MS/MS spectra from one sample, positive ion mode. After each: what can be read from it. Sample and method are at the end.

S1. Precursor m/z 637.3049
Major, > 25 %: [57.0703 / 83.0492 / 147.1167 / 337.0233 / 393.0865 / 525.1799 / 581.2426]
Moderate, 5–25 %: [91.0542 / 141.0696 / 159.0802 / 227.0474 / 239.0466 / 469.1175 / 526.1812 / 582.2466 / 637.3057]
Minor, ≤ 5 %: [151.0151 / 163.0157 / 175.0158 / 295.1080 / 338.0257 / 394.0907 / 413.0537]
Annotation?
Ion formula probably C33H51O8P2+. Confidence 0.66. Elutes at 486 s.
Peak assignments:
  57.0703: C4H9+
  83.0492: C5H7O+
  91.0542: C7H7+
  141.0696: C11H9+
  147.1167: C11H15+
  159.0802: C11H11O+
  175.0158: C6H8O4P+
  227.0474: C10H12O4P+
  239.0466: C11H12O4P+
  337.0233: C11H15O8P2+
  393.0865: C15H23O8P2+
  469.1175: C21H27O8P2+
  525.1799: C25H35O8P2+
  581.2426: C29H43O8P2+ (loss of C4H8)
  637.3057: C33H51O8P2+ (precursor)
Structure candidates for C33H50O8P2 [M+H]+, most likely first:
  CC(C)(C)c1ccc(OP2(=O)OCC3(CO2)COP(=O)(Oc2ccc(C(C)(C)C)cc2C(C)(C)C)OC3)c(C(C)(C)C)c1 (0.49)
  something else (0.51)

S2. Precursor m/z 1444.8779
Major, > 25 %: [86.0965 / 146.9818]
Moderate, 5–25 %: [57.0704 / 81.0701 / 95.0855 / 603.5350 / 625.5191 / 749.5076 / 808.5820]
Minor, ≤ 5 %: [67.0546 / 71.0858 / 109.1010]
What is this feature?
Low-mass fragments fit 95.0855 C7H11+, 86.0965 C5H12N+, 81.0701 C6H9+, 57.0704 C4H9+. Elutes at 487 s.

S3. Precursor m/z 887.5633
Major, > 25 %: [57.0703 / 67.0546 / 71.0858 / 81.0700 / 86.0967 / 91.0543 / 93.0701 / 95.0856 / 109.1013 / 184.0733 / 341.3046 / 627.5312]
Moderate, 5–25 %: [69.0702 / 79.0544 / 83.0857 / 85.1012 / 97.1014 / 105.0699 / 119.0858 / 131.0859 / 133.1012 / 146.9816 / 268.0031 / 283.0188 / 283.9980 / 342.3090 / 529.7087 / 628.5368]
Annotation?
Low-mass fragments fit 133.1012 C10H13+, 131.0859 C10H11+, 119.0858 C9H11+, 109.1013 C8H13+, 105.0699 C8H9+, 97.1014 C7H13+, 95.0856 C7H11+, 93.0701 C7H9+, 91.0543 C7H7+, 86.0967 C5H12N+, 85.1012 C6H13+, 83.0857 C6H11+, 81.0700 C6H9+, 79.0544 C6H7+, 71.0858 C5H11+, 69.0702 C5H9+, 67.0546 C5H7+, 57.0703 C4H9+. Elutes at 488 s.

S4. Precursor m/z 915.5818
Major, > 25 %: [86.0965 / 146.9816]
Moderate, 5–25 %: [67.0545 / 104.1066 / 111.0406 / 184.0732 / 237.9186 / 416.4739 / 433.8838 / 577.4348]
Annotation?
Low-mass fragments fit 104.1066 C5H14NO+, 86.0965 C5H12N+, 67.0545 C5H7+. Elutes at 488 s.

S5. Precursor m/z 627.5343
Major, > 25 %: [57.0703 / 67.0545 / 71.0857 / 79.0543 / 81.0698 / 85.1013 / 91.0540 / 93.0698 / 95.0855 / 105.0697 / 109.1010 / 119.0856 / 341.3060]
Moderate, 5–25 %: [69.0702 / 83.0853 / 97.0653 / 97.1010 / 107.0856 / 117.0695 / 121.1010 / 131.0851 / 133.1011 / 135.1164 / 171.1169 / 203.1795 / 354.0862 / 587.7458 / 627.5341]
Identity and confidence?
Ion formula probably C41H71O4+. Confidence 0.51. Elutes at 488 s.
Peak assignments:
  57.0703: C4H9+
  67.0545: C5H7+
  69.0702: C5H9+
  71.0857: C5H11+
  79.0543: C6H7+
  81.0698: C6H9+
  83.0853: C6H11+
  85.1013: C6H13+
  91.0540: C7H7+
  93.0698: C7H9+
  95.0855: C7H11+
  97.0653: C6H9O+
  97.1010: C7H13+
  105.0697: C8H9+
  107.0856: C8H11+
  109.1010: C8H13+
  117.0695: C9H9+
  119.0856: C9H11+
  121.1010: C9H13+
  131.0851: C10H11+
  133.1011: C10H13+
  135.1164: C10H15+
  171.1169: C13H15+
  203.1795: C15H23+
  341.3060: C21H41O3+
  627.5341: C41H71O4+ (precursor)

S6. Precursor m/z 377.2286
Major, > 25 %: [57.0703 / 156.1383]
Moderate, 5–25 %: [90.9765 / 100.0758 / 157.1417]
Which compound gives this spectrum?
Tentative formulas, best first: C17H33N2O7+ (75% of fragment height). If C17H33N2O7+: assigned ions: 156.1383 C9H18NO+, 100.0758 C5H10NO+, 57.0703 C4H9+. Elutes at 489 s.

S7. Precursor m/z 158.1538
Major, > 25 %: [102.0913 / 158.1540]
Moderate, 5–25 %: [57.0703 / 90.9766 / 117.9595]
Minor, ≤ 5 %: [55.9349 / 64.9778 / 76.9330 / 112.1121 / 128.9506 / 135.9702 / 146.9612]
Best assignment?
Likely formula C9H19NO ([M+H]+, ion C9H20NO+). Confidence 0.88. Elutes at 489 s.
Peak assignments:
  57.0703: C4H9+
  102.0913: C5H12NO+ (loss of C4H8)
  112.1121: C7H14N+ (loss of C2H6O)
  158.1540: C9H20NO+ (precursor)

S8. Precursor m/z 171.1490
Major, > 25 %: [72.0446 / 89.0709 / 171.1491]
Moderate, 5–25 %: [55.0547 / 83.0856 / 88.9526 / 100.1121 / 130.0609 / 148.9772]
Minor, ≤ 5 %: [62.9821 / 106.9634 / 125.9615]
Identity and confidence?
[M+H]+ of C9H18N2O; best candidate, uncertain: 3-Cyclohexyl-1,1-dimethylurea, CN(C)C(=O)NC1CCCCC1. Confidence 0.54. Elutes at 490 s.
Peak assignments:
  55.0547: C4H7+
  72.0446: C3H6NO+ (loss of C6H13N)
  83.0856: C6H11+ (loss of C3H8N2O)
  89.0709: C3H9N2O+ (loss of C6H10)
  100.1121: C6H14N+ (loss of C3H5NO)
  171.1491: C9H19N2O+ (precursor)
Structure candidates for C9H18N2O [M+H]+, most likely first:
  3-Cyclohexyl-1,1-dimethylurea, CN(C)C(=O)NC1CCCCC1 (0.54)
  something else (0.46)

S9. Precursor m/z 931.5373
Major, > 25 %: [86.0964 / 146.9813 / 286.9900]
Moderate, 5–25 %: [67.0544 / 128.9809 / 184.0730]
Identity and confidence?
Low-mass fragments fit 86.0964 C5H12N+, 67.0544 C5H7+. Elutes at 491 s.

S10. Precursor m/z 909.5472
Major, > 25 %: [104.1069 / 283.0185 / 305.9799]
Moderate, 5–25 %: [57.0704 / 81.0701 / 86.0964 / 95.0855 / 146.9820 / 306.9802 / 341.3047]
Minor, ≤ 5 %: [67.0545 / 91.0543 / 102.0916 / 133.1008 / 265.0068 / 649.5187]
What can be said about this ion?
Low-mass fragments fit 104.1069 C5H14NO+, 95.0855 C7H11+, 86.0964 C5H12N+, 81.0701 C6H9+, 57.0704 C4H9+. Elutes at 492 s.

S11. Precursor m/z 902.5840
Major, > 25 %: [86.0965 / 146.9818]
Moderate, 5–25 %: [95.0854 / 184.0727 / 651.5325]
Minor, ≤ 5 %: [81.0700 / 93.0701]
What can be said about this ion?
Ion formula probably C49H86NNaO10P+. Another ion of the same compound would help confirm this. Confidence 0.68. Elutes at 494 s.
Peak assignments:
  86.0965: C5H12N+
  95.0854: C7H11+
  146.9818: C2H5NaO4P+

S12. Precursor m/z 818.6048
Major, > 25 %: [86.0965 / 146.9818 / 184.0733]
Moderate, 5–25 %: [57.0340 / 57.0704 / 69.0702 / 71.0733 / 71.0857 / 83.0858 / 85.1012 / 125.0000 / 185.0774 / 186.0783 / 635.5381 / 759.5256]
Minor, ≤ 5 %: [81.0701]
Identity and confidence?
Likely formula C48H84NO7P ([M+H]+, ion C48H85NO7P+). Class: Glycerophospholipids. A better scan would help confirm this. Confidence 0.77. Elutes at 495 s.
Peak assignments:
  57.0340: C3H5O+
  57.0704: C4H9+
  69.0702: C5H9+
  71.0857: C5H11+
  83.0858: C6H11+
  85.1012: C6H13+
  86.0965: C5H12N+
  125.0000: C2H6O4P+
  184.0733: C5H15NO4P+

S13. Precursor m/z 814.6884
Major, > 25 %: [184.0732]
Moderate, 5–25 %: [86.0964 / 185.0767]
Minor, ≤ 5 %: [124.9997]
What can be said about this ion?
[M+H]+ of SM 42:2;O2, C47H93N2O6P. The selected precursor is its M+1 isotope peak. Confidence 0.93. Elutes at 497 s.

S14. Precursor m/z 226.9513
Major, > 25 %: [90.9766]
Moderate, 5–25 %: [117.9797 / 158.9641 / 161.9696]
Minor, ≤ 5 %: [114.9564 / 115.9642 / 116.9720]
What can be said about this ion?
Reads as inorganic or metal-containing ion. Confidence 0.80. Elutes at 497 s.

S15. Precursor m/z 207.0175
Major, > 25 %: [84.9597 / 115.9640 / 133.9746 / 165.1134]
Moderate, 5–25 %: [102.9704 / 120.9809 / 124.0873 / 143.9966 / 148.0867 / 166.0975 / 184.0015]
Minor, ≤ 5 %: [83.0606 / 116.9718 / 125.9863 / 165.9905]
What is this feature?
Reads as inorganic or metal-containing ion. A better scan would help confirm this. Confidence 0.78. Elutes at 499 s.

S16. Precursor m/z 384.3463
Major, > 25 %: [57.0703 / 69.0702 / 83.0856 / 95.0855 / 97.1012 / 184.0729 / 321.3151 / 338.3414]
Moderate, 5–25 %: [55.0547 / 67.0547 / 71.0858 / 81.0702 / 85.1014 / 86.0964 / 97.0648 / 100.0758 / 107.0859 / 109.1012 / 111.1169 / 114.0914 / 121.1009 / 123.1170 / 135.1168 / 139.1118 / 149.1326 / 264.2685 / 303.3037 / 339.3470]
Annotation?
Mass differences fit CH2O2 to 338.3414. Low-mass fragments fit 149.1326 C11H17+, 139.1118 C9H15O+, 135.1168 C10H15+, 123.1170 C9H15+, 121.1009 C9H13+, 114.0914 C6H12NO+, 111.1169 C8H15+, 109.1012 C8H13+, 107.0859 C8H11+, 100.0758 C5H10NO+, 97.1012 C7H13+, 97.0648 C6H9O+, 95.0855 C7H11+, 86.0964 C5H12N+, 85.1014 C6H13+, 83.0856 C6H11+, 81.0702 C6H9+, 71.0858 C5H11+, 69.0702 C5H9+, 67.0547 C5H7+, 57.0703 C4H9+, 55.0547 C4H7+. Elutes at 501 s.

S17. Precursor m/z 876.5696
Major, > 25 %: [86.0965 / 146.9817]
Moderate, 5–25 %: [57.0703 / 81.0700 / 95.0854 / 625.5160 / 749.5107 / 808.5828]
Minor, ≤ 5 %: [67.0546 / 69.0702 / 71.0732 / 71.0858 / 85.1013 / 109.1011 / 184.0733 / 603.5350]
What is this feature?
Low-mass fragments fit 95.0854 C7H11+, 86.0965 C5H12N+, 81.0700 C6H9+, 57.0703 C4H9+. Elutes at 502 s.

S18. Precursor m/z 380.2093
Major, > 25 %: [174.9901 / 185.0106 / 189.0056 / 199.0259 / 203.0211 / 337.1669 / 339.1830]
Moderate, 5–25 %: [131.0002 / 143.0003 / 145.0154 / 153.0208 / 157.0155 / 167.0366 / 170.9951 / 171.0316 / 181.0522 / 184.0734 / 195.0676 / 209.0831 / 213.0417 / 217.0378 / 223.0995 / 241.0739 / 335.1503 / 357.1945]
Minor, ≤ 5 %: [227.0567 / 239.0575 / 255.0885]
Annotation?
Reads as metal adduct ion. Confidence 0.87. Elutes at 502 s.

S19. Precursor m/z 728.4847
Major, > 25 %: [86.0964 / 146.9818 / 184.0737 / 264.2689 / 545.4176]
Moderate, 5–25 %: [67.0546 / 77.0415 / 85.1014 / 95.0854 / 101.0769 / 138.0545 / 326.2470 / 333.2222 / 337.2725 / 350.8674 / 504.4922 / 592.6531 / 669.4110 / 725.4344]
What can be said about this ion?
Ion formula probably C37H72NNaO9P+. Confidence 0.50. Elutes at 504 s.
Peak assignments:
  67.0546: C5H7+
  85.1014: C6H13+
  86.0964: C5H12N+
  95.0854: C7H11+
  138.0545: C7H8NO2+
  146.9818: C2H5NaO4P+
  264.2689: C18H34N+
  326.2470: C22H32NO+
  333.2222: C24H29O+
  669.4110: C34H63NaO9P+ (loss of C3H9N)
